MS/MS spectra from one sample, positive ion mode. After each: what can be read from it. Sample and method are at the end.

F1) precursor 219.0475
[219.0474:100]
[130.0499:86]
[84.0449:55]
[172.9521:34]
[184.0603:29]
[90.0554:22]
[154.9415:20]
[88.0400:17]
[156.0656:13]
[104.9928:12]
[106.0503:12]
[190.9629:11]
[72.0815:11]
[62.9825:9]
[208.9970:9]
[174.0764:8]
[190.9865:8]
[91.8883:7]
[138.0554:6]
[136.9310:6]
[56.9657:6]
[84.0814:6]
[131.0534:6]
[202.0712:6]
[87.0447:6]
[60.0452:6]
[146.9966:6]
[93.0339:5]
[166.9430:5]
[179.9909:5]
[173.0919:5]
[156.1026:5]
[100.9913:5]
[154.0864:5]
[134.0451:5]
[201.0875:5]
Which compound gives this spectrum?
Low-mass fragments fit 93.0339 C6H5O+, 84.0449 C4H6NO+. Possible markers: 84.0449 (glutamate or glutamine fragment). Elutes at 0.3 min.

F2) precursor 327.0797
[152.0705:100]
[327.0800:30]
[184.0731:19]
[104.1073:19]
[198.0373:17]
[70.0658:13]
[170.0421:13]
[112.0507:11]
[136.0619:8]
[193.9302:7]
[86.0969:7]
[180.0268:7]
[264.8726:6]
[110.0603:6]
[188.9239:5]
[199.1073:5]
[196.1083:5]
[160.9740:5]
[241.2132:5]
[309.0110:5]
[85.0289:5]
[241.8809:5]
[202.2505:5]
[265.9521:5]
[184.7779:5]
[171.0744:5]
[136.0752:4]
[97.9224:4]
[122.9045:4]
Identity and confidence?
[M+Na]+ of C11H16N2O8; a weak lead is spaglumic acid, CC(=O)NC(CC(=O)O)C(=O)NC(CCC(=O)O)C(=O)O or something close to it. Class: Carboxylic acids and derivatives. A better scan would help confirm this. Elutes at 0.4 min.
Annotated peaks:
  m/z 327.0800 precursor
  m/z 199.1073 C9H15N2O3+
  m/z 198.0373 C6H9NNaO5+
  m/z 184.0731 C10H11NNaO+
  m/z 180.0268 C6H7NNaO4+
  m/z 171.0744 C5H12N2NaO3+
  m/z 170.0421 C5H9NNaO4+
  m/z 152.0705 C8H10NO2+
  m/z 136.0752 C8H10NO+
  m/z 110.0603 C6H8NO+
  m/z 104.1073 C5H14NO+
  m/z 86.0969 C5H12N+
  m/z 85.0289 C4H5O2+
  m/z 70.0658 C4H8N+
Candidates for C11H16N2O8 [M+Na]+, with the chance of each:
  spaglumic acid, CC(=O)NC(CC(=O)O)C(=O)NC(CCC(=O)O)C(=O)O (21%)
  CC(=O)NC(CC(=O)NC(CCC(=O)O)C(=O)O)C(=O)O (8%)
  O=CNC(CCC(=O)O)C(=O)NC(CCC(=O)O)C(=O)O (in silico) (5%)
  not listed (66%)

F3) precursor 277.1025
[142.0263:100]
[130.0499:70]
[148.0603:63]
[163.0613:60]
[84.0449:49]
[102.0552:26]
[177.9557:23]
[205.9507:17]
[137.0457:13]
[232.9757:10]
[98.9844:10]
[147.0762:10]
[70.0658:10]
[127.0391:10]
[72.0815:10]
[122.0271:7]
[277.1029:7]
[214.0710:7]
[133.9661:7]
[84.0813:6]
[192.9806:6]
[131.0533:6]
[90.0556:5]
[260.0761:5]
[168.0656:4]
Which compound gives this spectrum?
Tentatively .gamma.-Glutamyl-L-glutamic Acid, NC(CCC(=O)NC(CCC(=O)O)C(=O)O)C(=O)O (C10H16N2O7, [M+H]+). Class: Carboxylic acids and derivatives. Elutes at 0.3 min.
Annotated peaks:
  m/z 277.1029 precursor
  m/z 260.0761 C10H14NO7+ (NH3 lost)
  m/z 214.0710 C9H12NO5+ (CH5NO2 lost)
  m/z 168.0656 C8H10NO3+
  m/z 148.0603 C5H10NO4+
  m/z 147.0762 C5H11N2O3+
  m/z 142.0263 C6H6O4+•
  m/z 130.0499 C5H8NO3+
  m/z 127.0391 C6H7O3+
  m/z 102.0552 C4H8NO2+
  m/z 90.0556 C3H8NO2+
  m/z 84.0813 C5H10N+
  m/z 84.0449 C4H6NO+
  m/z 72.0815 C4H10N+
  m/z 70.0658 C4H8N+
Candidates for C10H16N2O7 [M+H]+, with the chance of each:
  .gamma.-Glutamyl-L-glutamic Acid, NC(CCC(=O)NC(CCC(=O)O)C(=O)O)C(=O)O (58%)
  Glu-glu, NC(CCC(=O)O)C(=O)NC(CCC(=O)O)C(=O)O (11%)
  2-[(4-amino-1-carboxy-4-oxobutyl)amino]pentanedioic acid, NC(=O)CCC(NC(CCC(=O)O)C(=O)O)C(=O)O (3%)
  not listed (28%)

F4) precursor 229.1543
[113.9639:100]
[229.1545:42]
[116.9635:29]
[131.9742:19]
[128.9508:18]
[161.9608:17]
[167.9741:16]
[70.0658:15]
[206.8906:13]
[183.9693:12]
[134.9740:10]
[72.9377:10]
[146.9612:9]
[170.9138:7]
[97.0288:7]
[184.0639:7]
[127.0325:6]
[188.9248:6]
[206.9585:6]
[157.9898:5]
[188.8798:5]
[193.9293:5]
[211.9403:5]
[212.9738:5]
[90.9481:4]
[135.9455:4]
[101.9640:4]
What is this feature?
Ion formula C11H21N2O3+; adduct and structure open. A better scan would help confirm this. Some main peaks are unassigned, so the spectrum may be mixed. Elutes at 0.3 min.

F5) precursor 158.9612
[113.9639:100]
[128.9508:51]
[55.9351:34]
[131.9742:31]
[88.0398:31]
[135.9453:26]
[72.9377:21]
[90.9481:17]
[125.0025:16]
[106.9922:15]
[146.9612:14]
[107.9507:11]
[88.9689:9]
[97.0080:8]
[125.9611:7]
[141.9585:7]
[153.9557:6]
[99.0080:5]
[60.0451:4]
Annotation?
Reads as inorganic or metal-containing ion. Elutes at 0.4 min.

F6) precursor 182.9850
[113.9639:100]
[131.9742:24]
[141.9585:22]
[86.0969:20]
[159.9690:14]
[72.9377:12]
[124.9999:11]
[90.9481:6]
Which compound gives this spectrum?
Reads as inorganic or metal-containing ion. Elutes at 0.4 min.

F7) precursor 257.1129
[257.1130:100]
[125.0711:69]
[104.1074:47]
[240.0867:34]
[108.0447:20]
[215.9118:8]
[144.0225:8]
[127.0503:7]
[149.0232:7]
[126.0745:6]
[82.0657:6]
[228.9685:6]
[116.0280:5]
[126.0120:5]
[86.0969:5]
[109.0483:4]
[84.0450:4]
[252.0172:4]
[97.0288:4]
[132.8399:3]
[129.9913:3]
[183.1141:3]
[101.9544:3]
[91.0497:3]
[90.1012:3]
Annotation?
Tentatively 1-(beta-Ribofuranosyl)-1,4-dihydronicotinamide, NC(=O)C1=CN(C2OC(CO)C(O)C2O)C=CC1 (C11H16N2O5, [M+H]+). Elutes at 0.4 min.
Annotated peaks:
  m/z 257.1130 precursor
  m/z 240.0867 C11H14NO5+ (NH3 lost)
  m/z 149.0232 C8H5O3+
  m/z 127.0503 C5H7N2O2+
  m/z 125.0711 C6H9N2O+
  m/z 108.0447 C6H6NO+
  m/z 104.1074 C5H14NO+
  m/z 97.0288 C5H5O2+
  m/z 91.0497 C2H7N2O2+
  m/z 86.0969 C5H12N+
  m/z 84.0450 C4H6NO+
  m/z 82.0657 C5H8N+
Candidates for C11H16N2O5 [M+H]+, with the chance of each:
  1-(beta-Ribofuranosyl)-1,4-dihydronicotinamide, NC(=O)C1=CN(C2OC(CO)C(O)C2O)C=CC1 (51%)
  O=C(NC1OC(CO)C(O)C1O)C1=CN=CCC1 (4%)
  not listed (45%)

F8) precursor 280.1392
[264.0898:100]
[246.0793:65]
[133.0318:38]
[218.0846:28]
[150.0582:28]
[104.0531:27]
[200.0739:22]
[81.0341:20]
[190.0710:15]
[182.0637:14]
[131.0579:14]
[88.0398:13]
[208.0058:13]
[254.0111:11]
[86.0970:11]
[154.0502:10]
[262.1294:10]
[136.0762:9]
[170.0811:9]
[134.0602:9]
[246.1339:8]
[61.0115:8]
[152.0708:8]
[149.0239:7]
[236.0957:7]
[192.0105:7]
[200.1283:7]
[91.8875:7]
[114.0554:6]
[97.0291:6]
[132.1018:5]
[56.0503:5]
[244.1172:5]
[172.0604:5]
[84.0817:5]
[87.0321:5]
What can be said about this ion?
Ion formula probably C11H22NO7+. Some main peaks are unassigned, so the spectrum may be mixed. Elutes at 0.3 min.

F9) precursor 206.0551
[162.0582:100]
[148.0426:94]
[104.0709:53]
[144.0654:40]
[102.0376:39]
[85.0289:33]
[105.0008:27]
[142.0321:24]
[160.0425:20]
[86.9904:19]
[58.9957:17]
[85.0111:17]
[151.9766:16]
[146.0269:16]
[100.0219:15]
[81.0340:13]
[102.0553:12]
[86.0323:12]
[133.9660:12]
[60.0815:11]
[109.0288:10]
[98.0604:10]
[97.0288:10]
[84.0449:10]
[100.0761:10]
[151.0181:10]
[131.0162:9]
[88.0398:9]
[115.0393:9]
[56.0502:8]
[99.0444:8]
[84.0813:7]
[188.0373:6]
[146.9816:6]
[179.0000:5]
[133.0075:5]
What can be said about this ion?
Ion formula probably C5H14NNaO4P+. A better scan would help confirm this. Some main peaks are unassigned, so the spectrum may be mixed. Elutes at 0.3 min.

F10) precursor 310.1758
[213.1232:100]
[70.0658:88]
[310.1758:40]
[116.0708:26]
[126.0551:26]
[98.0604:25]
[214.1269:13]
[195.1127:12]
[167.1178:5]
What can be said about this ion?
[M+H]+ of C15H23N3O4; probably Pro-Pro-Pro, O=C(O)C1CCCN1C(=O)C1CCCN1C(=O)C1CCCN1 or a near isomer. Class: Polypeptides. Elutes at 0.4 min.
Annotated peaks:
  m/z 310.1758 precursor
  m/z 213.1232 C10H17N2O3+ (C5H7NO lost)
  m/z 195.1127 C10H15N2O2+
  m/z 167.1178 C9H15N2O+
  m/z 126.0551 C6H8NO2+
  m/z 116.0708 C5H10NO2+
  m/z 98.0604 C5H8NO+
  m/z 70.0658 C4H8N+
Candidates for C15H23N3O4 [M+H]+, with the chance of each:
  Pro-Pro-Pro, O=C(O)C1CCCN1C(=O)C1CCCN1C(=O)C1CCCN1 (78%)
  not listed (22%)

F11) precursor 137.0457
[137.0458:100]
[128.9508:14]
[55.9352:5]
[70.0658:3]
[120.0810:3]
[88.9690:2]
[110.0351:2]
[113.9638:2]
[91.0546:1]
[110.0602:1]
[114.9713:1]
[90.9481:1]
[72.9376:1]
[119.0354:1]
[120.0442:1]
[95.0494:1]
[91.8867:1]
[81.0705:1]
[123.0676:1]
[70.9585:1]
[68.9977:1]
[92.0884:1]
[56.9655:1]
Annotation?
Ion C5H5N4O+, likely [M+H]+ of C5H4N4O; structure open. Elutes at 0.5 min.

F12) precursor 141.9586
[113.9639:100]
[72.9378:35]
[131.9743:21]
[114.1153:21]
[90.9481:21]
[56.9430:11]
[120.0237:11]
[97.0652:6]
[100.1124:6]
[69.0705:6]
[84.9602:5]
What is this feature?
Reads as inorganic or metal-containing ion. Elutes at 0.4 min.

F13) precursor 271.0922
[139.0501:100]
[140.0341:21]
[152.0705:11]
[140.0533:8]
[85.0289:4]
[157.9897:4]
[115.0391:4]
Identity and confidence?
Ion C11H15N2O6+, likely [M+H]+ of C11H14N2O6; structure open. Elutes at 0.4 min.
Annotated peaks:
  m/z 152.0705 C8H10NO2+
  m/z 140.0341 C6H6NO3+
  m/z 139.0501 C6H7N2O2+
  m/z 115.0391 C5H7O3+
  m/z 85.0289 C4H5O2+
Candidates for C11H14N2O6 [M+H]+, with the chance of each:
  1 Beta-ribofuranosylpyridin-4-one 3-carboxamide, NC(=O)c1cn(C2OC(CO)C(O)C2O)ccc1=O (13%)
  not listed (87%)

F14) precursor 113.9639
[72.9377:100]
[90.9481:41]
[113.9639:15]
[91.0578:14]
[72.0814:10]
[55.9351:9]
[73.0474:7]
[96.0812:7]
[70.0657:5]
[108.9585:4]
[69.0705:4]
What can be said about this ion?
Likely iron adduct ion: FeC2H4NO+. Elutes at 0.4 min.

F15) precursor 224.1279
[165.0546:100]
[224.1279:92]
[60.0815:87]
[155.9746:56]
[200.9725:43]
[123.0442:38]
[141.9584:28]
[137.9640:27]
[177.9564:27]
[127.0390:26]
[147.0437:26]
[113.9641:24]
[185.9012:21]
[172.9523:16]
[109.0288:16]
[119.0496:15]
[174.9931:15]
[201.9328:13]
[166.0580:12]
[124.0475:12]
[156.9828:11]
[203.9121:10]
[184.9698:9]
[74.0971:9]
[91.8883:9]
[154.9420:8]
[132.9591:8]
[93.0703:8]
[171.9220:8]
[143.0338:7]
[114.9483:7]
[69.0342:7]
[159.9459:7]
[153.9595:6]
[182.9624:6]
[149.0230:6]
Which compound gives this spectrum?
Ion formula probably C12H18NO3+. Elutes at 0.4 min.
Annotated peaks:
  m/z 224.1279 precursor
  m/z 165.0546 C9H9O3+ (C3H9N lost)
  m/z 147.0437 C9H7O2+ (C3H11NO lost)
  m/z 127.0390 C6H7O3+ (C6H11N lost)
  m/z 123.0442 C7H7O2+
  m/z 119.0496 C8H7O+
  m/z 109.0288 C6H5O2+
  m/z 93.0703 C7H9+
  m/z 74.0971 C4H12N+
  m/z 69.0342 C4H5O+
  m/z 60.0815 C3H10N+

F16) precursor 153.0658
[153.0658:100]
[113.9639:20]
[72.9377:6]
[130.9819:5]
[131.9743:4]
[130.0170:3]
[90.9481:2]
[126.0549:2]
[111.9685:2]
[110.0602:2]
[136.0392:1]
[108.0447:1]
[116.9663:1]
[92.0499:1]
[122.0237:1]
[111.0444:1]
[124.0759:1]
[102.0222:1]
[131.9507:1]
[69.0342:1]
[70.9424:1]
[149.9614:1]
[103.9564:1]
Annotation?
Ion C7H9N2O2+, likely [M+H]+ of C7H8N2O2; structure open. Elutes at 0.4 min.

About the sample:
Sample origin: Homo sapiens
Instrument: Q Exactive
Study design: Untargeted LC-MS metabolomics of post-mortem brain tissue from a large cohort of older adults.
This injection: material: brain tissue
Study: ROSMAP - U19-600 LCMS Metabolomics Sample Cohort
Keywords: brain
Accession: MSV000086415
